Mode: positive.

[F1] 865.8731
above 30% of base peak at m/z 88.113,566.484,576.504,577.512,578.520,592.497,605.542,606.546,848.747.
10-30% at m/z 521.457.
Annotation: Low-mass fragments fit 88.113 C5H14N+. tR 588 s.

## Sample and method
Organism: Homo sapiens
Time: 24 hours
Strain: HuH-7_Lok
Dose: 200 uM
Method: positive mode QTOF
Genotype: empty vector
Treatment: BSA-oleic acid
Medium: delipidated serum DMEM
Material: cells
Title: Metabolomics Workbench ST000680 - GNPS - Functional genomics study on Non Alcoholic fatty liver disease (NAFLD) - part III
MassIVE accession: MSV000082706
